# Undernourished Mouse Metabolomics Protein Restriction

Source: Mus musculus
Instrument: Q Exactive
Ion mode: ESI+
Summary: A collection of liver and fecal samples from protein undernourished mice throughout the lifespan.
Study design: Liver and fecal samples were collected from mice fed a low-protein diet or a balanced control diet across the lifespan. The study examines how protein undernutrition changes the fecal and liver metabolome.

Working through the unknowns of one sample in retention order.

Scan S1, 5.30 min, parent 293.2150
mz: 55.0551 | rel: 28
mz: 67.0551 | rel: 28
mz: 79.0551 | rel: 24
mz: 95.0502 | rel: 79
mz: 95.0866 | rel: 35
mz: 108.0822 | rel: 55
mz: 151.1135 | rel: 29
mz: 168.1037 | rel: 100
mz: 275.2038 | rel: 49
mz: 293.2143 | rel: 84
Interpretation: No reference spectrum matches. No confident formula. Losses from the precursor: H2O to 275.2038. By mass alone: 95.0866 C7H11+, 79.0551 C6H7+, 67.0551 C5H7+, 55.0551 C4H7+.

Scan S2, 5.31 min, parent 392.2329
mz: 55.0551 | rel: 30 | ion: C4H7+
mz: 79.0552 | rel: 41 | ion: C6H7+
mz: 81.0708 | rel: 71 | ion: C6H9+
mz: 95.0866 | rel: 59 | ion: C7H11+
mz: 97.1023 | rel: 29 | ion: C7H13+
mz: 123.0820 | rel: 80 | ion: C8H11O+
mz: 125.0973 | rel: 37 | ion: C8H13O+
mz: 151.0771 | rel: 100
mz: 187.0990 | rel: 43
mz: 189.1146 | rel: 45
Interpretation: Ion formula probably C18H34NO8+. A better scan would help confirm this.

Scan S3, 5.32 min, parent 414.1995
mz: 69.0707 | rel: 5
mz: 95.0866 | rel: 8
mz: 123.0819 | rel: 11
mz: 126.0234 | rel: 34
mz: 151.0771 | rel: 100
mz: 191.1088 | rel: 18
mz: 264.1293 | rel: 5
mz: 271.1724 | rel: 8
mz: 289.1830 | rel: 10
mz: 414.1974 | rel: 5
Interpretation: Ion formula probably C20H32NO6S+. A better scan would help confirm this. Some main peaks are unassigned, so the spectrum may be mixed.

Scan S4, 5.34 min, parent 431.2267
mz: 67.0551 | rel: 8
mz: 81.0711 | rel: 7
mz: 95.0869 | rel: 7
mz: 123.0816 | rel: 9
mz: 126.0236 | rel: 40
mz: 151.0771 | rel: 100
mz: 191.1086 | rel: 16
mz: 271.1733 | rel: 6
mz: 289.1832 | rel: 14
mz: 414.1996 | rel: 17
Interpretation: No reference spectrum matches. No confident formula. Losses from the precursor: NH3 to 414.1996. By mass alone: 95.0869 C7H11+, 81.0711 C6H9+, 67.0551 C5H7+.

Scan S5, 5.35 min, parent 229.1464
mz: 67.0552 | rel: 21 | ion: C5H7+
mz: 81.0708 | rel: 45 | ion: C6H9+
mz: 91.0553 | rel: 23 | ion: C7H7+
mz: 105.0711 | rel: 23 | ion: C8H9+
mz: 119.0868 | rel: 31 | ion: C9H11+
mz: 123.1182 | rel: 19 | ion: C9H15+
mz: 147.1186 | rel: 85
mz: 157.1032 | rel: 15
mz: 165.1297 | rel: 32
mz: 229.1460 | rel: 100 | ion: precursor
Interpretation: Ion formula probably C12H21O4+. A better scan would help confirm this.

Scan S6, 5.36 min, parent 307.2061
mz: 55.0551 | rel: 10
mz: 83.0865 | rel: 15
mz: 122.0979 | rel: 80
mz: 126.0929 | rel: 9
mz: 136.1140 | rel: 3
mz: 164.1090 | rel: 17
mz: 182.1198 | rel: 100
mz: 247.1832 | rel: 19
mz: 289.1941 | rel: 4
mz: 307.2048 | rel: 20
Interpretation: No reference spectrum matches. No confident formula. Losses from the precursor: C2H4O2 to 247.1832. By mass alone: 126.0929 C7H12NO+, 122.0979 C8H12N+, 83.0865 C6H11+, 55.0551 C4H7+.

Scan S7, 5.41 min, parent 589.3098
mz: 211.1255 | rel: 12
mz: 299.1436 | rel: 10 | ion: C22H19O+
mz: 333.1875 | rel: 42 | ion: C23H25O2+
mz: 346.1952 | rel: 86 | ion: C15H28N3O6+
mz: 348.2118 | rel: 33 | ion: C15H30N3O6+
mz: 392.2004 | rel: 11
mz: 406.2177 | rel: 22 | ion: C29H28NO+
mz: 464.2231 | rel: 87 | ion: C31H30NO3+
mz: 465.2308 | rel: 45
mz: 589.3082 | rel: 100 | ion: precursor
Interpretation: C33H41N4O6+; most likely C33H40N4O6 as [M+H]+. No structure assigned.
Chance of each structure for C33H40N4O6 [M+H]+: CC=C1C(=CC2=NC(=Cc3[nH]c(CC4NC(=O)C(CC)=C4C)c(C)c3CCC(=O)O)C(CCC(=O)O)=C2C)NC(=O)C1C (in silico), p=10% | other, p=90%

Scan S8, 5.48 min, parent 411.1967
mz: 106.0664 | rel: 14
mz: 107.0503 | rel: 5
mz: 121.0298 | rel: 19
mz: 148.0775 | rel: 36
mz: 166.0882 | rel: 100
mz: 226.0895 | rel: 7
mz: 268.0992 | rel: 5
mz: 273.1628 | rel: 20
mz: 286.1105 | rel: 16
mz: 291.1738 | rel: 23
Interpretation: The ion is C23H27N2O5+. A better scan would help confirm this. Some main peaks are unassigned, so the spectrum may be mixed.

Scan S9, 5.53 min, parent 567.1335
mz: 95.0870 | rel: 8 | ion: C7H11+
mz: 105.0347 | rel: 13 | ion: C7H5O+
mz: 107.0870 | rel: 12 | ion: C8H11+
mz: 109.0662 | rel: 8 | ion: C7H9O+
mz: 123.0818 | rel: 8 | ion: C8H11O+
mz: 180.1044 | rel: 17
mz: 195.0082 | rel: 13
mz: 303.1740 | rel: 13
mz: 486.3346 | rel: 8
mz: 567.1321 | rel: 100 | ion: precursor
Interpretation: Ion formula probably C30H24NaO10+. A better scan would help confirm this.

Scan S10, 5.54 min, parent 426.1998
mz: 67.0551 | rel: 13 | ion: C5H7+
mz: 93.0711 | rel: 13 | ion: C7H9+
mz: 126.0232 | rel: 13 | ion: C2H8NO3S+
mz: 137.0619 | rel: 29 | ion: C5H13O2S+
mz: 165.0929 | rel: 100 | ion: C7H17O2S+
mz: 203.1087 | rel: 17
mz: 283.1726 | rel: 15 | ion: C16H27O2S+
mz: 293.2137 | rel: 23 | ion: C18H29O3+
mz: 301.1837 | rel: 34 | ion: C16H29O3S+
mz: 426.1990 | rel: 20 | ion: precursor
Interpretation: Ion formula probably C21H32NO6S+. A better scan would help confirm this.

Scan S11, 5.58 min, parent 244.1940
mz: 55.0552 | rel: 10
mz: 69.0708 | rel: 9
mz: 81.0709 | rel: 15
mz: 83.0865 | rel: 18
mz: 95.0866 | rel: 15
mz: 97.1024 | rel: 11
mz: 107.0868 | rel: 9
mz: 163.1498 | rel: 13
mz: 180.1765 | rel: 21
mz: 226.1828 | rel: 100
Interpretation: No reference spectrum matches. No confident formula. Losses from the precursor: H2O to 226.1828, CH2O2 + H2O to 180.1765. By mass alone: 97.1024 C7H13+, 95.0866 C7H11+, 83.0865 C6H11+, 81.0709 C6H9+, 69.0708 C5H9+, 55.0552 C4H7+.

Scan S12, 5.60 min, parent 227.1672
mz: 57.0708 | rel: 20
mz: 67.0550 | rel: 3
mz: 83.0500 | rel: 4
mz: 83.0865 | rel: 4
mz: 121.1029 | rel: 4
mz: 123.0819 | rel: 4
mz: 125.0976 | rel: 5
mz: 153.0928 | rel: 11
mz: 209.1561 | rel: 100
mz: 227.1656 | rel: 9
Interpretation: The ion is C13H23O3+. A better scan would help confirm this.

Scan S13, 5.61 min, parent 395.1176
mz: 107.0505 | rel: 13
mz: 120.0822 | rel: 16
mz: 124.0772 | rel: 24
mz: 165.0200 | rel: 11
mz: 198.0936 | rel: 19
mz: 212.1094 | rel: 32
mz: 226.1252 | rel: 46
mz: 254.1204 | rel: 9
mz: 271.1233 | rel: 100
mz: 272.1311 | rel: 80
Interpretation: Likely metal adduct ion.

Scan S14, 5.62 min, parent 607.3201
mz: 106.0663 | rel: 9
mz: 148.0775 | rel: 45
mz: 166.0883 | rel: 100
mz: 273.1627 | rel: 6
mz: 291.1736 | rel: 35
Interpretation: Ion formula probably C33H43N4O7+. A better scan would help confirm this. Some main peaks are unassigned, so the spectrum may be mixed.

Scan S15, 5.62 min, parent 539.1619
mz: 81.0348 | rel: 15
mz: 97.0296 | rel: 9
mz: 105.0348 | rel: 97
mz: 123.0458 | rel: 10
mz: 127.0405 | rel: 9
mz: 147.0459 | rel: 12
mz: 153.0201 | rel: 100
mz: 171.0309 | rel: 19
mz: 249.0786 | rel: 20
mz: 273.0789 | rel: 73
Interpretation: The ion is C28H27O11+. Some main peaks are unassigned, so the spectrum may be mixed.

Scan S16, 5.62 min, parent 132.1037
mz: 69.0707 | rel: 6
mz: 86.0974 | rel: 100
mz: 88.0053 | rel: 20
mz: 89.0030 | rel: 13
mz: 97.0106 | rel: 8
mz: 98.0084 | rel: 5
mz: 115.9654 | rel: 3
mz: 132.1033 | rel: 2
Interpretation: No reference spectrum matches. No confident formula. Losses from the precursor: CH2O2 to 86.0974. By mass alone: 86.0974 C5H12N+, 69.0707 C5H9+.

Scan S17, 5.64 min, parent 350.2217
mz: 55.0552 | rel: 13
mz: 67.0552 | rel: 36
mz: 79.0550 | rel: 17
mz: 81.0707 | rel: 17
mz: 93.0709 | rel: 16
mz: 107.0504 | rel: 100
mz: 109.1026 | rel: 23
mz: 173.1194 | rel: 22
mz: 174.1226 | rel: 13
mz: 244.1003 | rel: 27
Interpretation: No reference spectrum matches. No confident formula. By mass alone: 109.1026 C8H13+, 93.0709 C7H9+, 81.0707 C6H9+, 79.0550 C6H7+, 67.0552 C5H7+, 55.0552 C4H7+.

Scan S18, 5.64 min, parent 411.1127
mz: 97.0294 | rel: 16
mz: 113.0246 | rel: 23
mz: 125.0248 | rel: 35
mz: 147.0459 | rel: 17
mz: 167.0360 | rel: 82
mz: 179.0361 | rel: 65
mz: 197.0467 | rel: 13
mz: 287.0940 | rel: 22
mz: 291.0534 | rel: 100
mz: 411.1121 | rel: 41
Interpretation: Ion formula probably C22H19O8+. A better scan would help confirm this. Some main peaks are unassigned, so the spectrum may be mixed.

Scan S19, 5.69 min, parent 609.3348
mz: 107.0504 | rel: 62 | ion: C7H7O+
mz: 148.0775 | rel: 46
mz: 151.0408 | rel: 27
mz: 163.0409 | rel: 48
mz: 166.0883 | rel: 100
mz: 168.1041 | rel: 39
mz: 257.0836 | rel: 39 | ion: C16H9N4+
mz: 291.1736 | rel: 33 | ion: C21H23O+
mz: 293.1892 | rel: 34 | ion: C21H25O+
mz: 457.1695 | rel: 36 | ion: C22H25N4O7+
Interpretation: C33H45N4O7+; most likely C33H44N4O7 as [M+H]+. No structure assigned. A better scan would help confirm this.

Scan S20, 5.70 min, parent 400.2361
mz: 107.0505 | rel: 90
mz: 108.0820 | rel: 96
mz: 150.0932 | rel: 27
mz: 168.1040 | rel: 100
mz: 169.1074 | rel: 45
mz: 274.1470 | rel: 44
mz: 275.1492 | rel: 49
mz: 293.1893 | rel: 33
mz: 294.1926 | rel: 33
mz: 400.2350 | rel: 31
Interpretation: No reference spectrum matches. No confident formula. By mass alone: 108.0820 C7H10N+.

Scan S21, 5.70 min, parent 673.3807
mz: 126.0235 | rel: 55 | ion: C2H8NO3S+
mz: 145.1031 | rel: 10 | ion: C8H17S+
mz: 159.1185 | rel: 12
mz: 199.1509 | rel: 10 | ion: C12H23S+
mz: 209.1349 | rel: 26 | ion: C13H21S+
mz: 227.1459 | rel: 21 | ion: C13H23OS+
mz: 319.2451 | rel: 18
mz: 337.2564 | rel: 33
mz: 462.2726 | rel: 100
mz: 480.2848 | rel: 18
Interpretation: Ion formula probably C33H57N2O10S+.

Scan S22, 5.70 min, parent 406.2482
mz: 55.0552 | rel: 28 | ion: C4H7+
mz: 67.0551 | rel: 34 | ion: C5H7+
mz: 83.0865 | rel: 24 | ion: C6H11+
mz: 97.1024 | rel: 59 | ion: C7H13+
mz: 109.1025 | rel: 34 | ion: C8H13+
mz: 125.0977 | rel: 53 | ion: C8H13O+
mz: 155.1081 | rel: 27 | ion: C9H15O2+
mz: 171.1035 | rel: 21
mz: 173.1192 | rel: 63
mz: 189.1143 | rel: 100
Interpretation: The ion is C19H36NO8+. A better scan would help confirm this.

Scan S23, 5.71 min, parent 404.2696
mz: 67.0552 | rel: 30 | ion: C5H7+
mz: 81.0709 | rel: 26 | ion: C6H9+
mz: 93.0708 | rel: 24 | ion: C7H9+
mz: 95.0866 | rel: 20 | ion: C7H11+
mz: 107.0867 | rel: 22 | ion: C8H11+
mz: 287.2040 | rel: 29
mz: 305.2146 | rel: 27
mz: 333.2100 | rel: 70
mz: 351.2203 | rel: 100 | ion: C20H31O5+
mz: 369.2314 | rel: 21
Interpretation: Ion formula probably C20H38NO7+. This ion alone may not settle the call.

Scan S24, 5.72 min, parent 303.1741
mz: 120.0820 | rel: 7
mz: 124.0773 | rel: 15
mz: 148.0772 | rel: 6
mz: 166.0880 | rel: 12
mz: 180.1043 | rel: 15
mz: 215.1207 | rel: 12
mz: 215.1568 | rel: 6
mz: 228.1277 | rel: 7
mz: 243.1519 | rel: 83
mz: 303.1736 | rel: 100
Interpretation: Ion formula probably C17H23N2O3+. A better scan would help confirm this. Some main peaks are unassigned, so the spectrum may be mixed.

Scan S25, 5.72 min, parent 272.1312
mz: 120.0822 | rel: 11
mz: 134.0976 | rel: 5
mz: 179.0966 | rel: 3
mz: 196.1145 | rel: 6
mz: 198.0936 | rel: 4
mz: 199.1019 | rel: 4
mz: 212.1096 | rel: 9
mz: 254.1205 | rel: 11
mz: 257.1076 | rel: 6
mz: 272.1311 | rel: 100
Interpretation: The ion is C16H18NO3+. A better scan would help confirm this.

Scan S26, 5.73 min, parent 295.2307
mz: 55.0552 | rel: 62 | ion: C4H7+
mz: 67.0551 | rel: 62 | ion: C5H7+
mz: 71.0865 | rel: 43 | ion: C5H11+
mz: 79.0552 | rel: 43 | ion: C6H7+
mz: 81.0709 | rel: 57 | ion: C6H9+
mz: 93.0711 | rel: 44 | ion: C7H9+
mz: 95.0867 | rel: 35 | ion: C7H11+
mz: 99.0815 | rel: 39 | ion: C6H11O+
mz: 277.2193 | rel: 100
mz: 295.2295 | rel: 35 | ion: precursor
Interpretation: The ion is C18H31O3+. A better scan would help confirm this.

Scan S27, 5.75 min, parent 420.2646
mz: 67.0551 | rel: 82 | ion: C5H7+
mz: 71.0864 | rel: 72 | ion: C5H11+
mz: 81.0708 | rel: 46 | ion: C6H9+
mz: 109.1025 | rel: 87 | ion: C8H13+
mz: 133.1027 | rel: 54 | ion: C10H13+
mz: 151.1136 | rel: 57
mz: 215.1304 | rel: 100
mz: 229.1458 | rel: 87
mz: 285.1721 | rel: 44
mz: 293.2146 | rel: 47
Interpretation: Ion formula probably C20H38NO8+. A better scan would help confirm this.

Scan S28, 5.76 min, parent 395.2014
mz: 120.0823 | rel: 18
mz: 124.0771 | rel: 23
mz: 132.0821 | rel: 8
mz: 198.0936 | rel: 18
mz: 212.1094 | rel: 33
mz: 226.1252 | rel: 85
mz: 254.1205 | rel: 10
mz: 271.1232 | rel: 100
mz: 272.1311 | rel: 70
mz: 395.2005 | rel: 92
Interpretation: Ion formula probably C23H27N2O4+. A better scan would help confirm this. Some main peaks are unassigned, so the spectrum may be mixed.

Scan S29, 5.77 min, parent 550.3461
mz: 81.0708 | rel: 35 | ion: C6H9+
mz: 93.0711 | rel: 32 | ion: C7H9+
mz: 95.0869 | rel: 31 | ion: C7H11+
mz: 105.0711 | rel: 29 | ion: C8H9+
mz: 107.0871 | rel: 29 | ion: C8H11+
mz: 109.1024 | rel: 45 | ion: C8H13+
mz: 133.1027 | rel: 25 | ion: C10H13+
mz: 381.3191 | rel: 87 | ion: C24H45OS+
mz: 399.3302 | rel: 100 | ion: C24H47O2S+
mz: 417.3412 | rel: 74 | ion: C24H49O3S+
Interpretation: [M+NH4]+ of C27H48O8S; probably 5b-Cyprinol sulfate, CC(CCCC(CO)COS(=O)(=O)O)C1CCC2C3C(O)CC4CC(O)CCC4(C)C3CC(O)C12C or a near isomer.
Chance of each structure for C27H48O8S [M+NH4]+: 5b-Cyprinol sulfate, CC(CCCC(CO)COS(=O)(=O)O)C1CCC2C3C(O)CC4CC(O)CCC4(C)C3CC(O)C12C, p=35% | CC(CCCC(C)(O)COS(=O)(=O)O)C1CCC2C3C(O)CC4CC(O)CCC4(C)C3CC(O)C12C, p=8% | CC(COS(=O)(=O)O)C(O)CCC(C)C1CCC2C3C(O)CC4CC(O)CCC4(C)C3CC(O)C12C, p=4% | other, p=53%

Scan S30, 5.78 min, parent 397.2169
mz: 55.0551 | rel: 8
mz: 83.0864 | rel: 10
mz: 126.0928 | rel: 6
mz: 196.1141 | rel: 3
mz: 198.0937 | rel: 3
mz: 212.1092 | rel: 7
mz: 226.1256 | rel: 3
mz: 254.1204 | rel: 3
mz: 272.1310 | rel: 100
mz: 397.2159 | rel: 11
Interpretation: The ion is C23H29N2O4+. Some main peaks are unassigned, so the spectrum may be mixed.
